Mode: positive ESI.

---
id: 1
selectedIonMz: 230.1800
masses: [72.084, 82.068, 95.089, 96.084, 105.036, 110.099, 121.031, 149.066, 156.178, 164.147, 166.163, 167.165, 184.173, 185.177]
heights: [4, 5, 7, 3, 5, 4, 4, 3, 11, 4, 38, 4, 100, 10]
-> Precursor loses CH2O2 to 184.173, CH2O2 + H2O to 166.163. No formula scored well. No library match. RT 3.0 min.

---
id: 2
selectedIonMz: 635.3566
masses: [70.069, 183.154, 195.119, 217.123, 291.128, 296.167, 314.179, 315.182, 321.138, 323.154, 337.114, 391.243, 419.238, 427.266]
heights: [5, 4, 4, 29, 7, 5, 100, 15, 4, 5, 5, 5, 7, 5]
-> Tentative formulas, best first: C33H51N2O10+ 0.19. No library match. RT 3.2 min.

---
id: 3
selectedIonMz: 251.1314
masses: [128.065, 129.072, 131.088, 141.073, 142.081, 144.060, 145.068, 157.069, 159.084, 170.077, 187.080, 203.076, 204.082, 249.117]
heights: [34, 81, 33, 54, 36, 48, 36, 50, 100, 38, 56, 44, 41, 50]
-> Tentative formulas, best first: C11H23O4S+ 0.73. If right, neutral C11H22O4S, [M+H]+. Under C11H23O4S+: assigned ions: 203.076 C9H15O3S+, 187.080 C9H15O2S+, 159.084 C8H15OS+, 157.069 C8H13OS+, 145.068 C7H13OS+, 141.073 C8H13S+, 131.088 C7H15S+. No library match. RT 3.3 min.

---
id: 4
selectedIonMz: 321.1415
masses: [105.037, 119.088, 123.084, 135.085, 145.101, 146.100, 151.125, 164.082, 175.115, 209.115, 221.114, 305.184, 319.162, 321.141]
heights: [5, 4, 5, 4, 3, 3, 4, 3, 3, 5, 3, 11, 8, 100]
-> By mass alone: 151.125 C9H15N2+. No formula scored well. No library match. RT 4.1 min.

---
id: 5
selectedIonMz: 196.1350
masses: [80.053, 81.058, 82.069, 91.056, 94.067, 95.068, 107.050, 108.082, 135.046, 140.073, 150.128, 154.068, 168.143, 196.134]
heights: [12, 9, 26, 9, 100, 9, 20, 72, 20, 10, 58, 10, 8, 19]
annotation: [null, null, null, "C7H7+ (loss of C4H11NO2)", "C6H8N+ (loss of C5H10O2)", null, "C7H7O+ (loss of C4H11NO)", "C7H10N+ (loss of C4H8O2)", null, null, "C10H16N+ (loss of CH2O2)", null, null, "precursor"]
-> Ion formula C11H18NO2+; adduct and structure open. A better scan would help confirm this. Estimated probability 0.97. RT 5.2 min.

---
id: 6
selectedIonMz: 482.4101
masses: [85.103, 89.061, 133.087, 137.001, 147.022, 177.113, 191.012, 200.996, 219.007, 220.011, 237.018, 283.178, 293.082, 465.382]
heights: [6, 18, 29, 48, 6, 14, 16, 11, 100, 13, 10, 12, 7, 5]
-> Tentative composition C25H56NO7+. The call may need more than this one scan. RT 7.4 min.

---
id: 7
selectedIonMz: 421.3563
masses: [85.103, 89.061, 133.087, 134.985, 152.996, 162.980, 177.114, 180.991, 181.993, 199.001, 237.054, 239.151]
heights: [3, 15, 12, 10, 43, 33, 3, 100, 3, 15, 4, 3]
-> Tentative composition C23H49O6+. Much of the strong signal is not assigned to this ion. RT 7.5 min.

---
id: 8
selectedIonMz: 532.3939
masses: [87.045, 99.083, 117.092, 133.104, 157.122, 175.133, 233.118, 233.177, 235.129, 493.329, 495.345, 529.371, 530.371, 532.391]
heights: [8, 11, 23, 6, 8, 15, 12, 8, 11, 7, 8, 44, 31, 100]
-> By mass alone: 87.045 C4H7O2+. No formula scored well. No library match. RT 7.9 min.

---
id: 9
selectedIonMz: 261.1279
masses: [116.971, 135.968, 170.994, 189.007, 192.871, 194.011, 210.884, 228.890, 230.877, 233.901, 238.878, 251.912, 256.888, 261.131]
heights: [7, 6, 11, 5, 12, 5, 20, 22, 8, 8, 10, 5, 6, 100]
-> Likely inorganic or metal-containing ion. Estimated probability 0.80. RT 12.0 min.

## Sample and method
Sample origin: Homo sapiens
MS platform: maXis
Preparation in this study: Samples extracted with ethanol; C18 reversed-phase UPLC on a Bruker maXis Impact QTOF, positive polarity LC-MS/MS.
Method: C18 RP-UPLC maXis Impact positive mode
Clinical group: healthy late preterm infant
Material: oral cavity swab
